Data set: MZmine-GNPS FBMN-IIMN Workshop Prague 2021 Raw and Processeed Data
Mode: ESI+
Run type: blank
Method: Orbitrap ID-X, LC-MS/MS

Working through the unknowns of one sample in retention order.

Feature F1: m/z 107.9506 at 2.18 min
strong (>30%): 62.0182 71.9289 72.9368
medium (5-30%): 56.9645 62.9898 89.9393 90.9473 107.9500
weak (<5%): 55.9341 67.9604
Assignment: Reads as inorganic or metal-containing ion.

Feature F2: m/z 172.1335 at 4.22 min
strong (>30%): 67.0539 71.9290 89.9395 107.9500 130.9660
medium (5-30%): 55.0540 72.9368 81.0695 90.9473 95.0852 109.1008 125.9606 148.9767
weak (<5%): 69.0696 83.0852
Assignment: The ion is C9H18NO2+. A better scan would help confirm this. Much of the strong signal is not assigned to this ion.

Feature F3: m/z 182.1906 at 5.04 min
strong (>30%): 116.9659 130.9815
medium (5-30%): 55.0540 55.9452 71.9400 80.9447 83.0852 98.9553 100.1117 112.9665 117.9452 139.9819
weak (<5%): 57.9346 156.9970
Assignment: The ion is C12H24N+. Much of the strong signal is not assigned to this ion.

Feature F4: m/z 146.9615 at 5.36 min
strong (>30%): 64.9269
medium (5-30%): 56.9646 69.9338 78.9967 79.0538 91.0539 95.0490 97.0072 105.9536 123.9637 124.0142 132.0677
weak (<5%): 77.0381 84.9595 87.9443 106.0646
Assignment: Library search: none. Formula: undetermined.

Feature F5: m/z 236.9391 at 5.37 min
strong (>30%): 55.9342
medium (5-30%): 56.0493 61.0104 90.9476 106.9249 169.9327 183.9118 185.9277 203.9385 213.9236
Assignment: Reads as inorganic or metal-containing ion.

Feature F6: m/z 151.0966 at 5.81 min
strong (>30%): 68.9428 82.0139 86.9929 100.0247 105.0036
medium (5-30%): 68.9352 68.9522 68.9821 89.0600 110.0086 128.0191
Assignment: C6H15O4+; most likely C6H14O4 as [M+H]+. No structure assigned. Much of the strong signal is not assigned to this ion.

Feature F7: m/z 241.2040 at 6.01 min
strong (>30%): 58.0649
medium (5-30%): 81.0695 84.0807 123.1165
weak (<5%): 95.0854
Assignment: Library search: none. Formula: undetermined.

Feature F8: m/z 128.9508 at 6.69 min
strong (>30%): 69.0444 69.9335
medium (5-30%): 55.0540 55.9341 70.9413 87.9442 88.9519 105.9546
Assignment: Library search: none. Formula: undetermined.

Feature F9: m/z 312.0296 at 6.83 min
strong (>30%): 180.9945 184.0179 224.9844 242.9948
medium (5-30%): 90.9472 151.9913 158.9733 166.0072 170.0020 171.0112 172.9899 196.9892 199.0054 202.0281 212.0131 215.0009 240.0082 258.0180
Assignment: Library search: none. Formula candidates: C11H10N3O6S+ (97% of fragment height).

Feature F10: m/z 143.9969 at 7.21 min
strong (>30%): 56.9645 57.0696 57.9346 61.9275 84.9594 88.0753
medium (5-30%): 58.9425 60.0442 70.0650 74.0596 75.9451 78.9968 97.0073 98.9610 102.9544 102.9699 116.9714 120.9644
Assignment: Reads as inorganic or metal-containing ion.

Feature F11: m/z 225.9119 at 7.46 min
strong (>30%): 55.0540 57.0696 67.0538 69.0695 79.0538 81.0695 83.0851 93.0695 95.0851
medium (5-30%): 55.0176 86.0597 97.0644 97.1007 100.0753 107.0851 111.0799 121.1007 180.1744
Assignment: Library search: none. Formula: undetermined.

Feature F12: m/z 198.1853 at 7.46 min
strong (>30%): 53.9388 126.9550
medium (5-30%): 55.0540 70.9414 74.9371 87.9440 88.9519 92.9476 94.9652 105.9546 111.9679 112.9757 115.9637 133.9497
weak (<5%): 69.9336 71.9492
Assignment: Best ion formula, uncertain: C12H24NO+. This spectrum alone may not be enough to confirm it. Much of the strong signal is not assigned to this ion.

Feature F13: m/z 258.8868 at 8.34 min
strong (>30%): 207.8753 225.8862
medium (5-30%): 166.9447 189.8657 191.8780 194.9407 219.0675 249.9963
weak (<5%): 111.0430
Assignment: Reads as inorganic or metal-containing ion.

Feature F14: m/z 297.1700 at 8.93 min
strong (>30%): 57.0697 [C4H9+] 149.0960 [C10H13O+]
medium (5-30%): 83.0489 [C5H7O+] 84.9596 107.0847 [C8H11+] 111.0441 [C6H7O2+] 121.1011 [C9H13+] 158.9276 177.0908 [C11H13O2+] 186.9227
weak (<5%): 110.0661 176.9381
Assignment: C16H25O5+; most likely C16H24O5 as [M+H]+. No structure assigned.

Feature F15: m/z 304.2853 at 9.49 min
strong (>30%): 58.0655 [C3H8N+] 71.0860 [C5H11+] 74.0605 [C3H8NO+] 118.0872 122.0822
medium (5-30%): 60.0448 [C2H6NO+] 68.0499 [C4H6N+] 85.1018 [C6H13+] 86.0607 [C4H8NO+] 88.0763 [C4H10NO+] 104.0715 256.2663
Assignment: C17H38NO3+; most likely C17H37NO3 as [M+H]+. No structure assigned. A better scan would help confirm this.
Ranked candidates for C17H37NO3 [M+H]+: N,N-bis(2-hydroxyethyl)tridecan-1-amine oxide, CCCCCCCCCCCCC[N+]([O-])(CCO)CCO: 41% | not listed: 59%
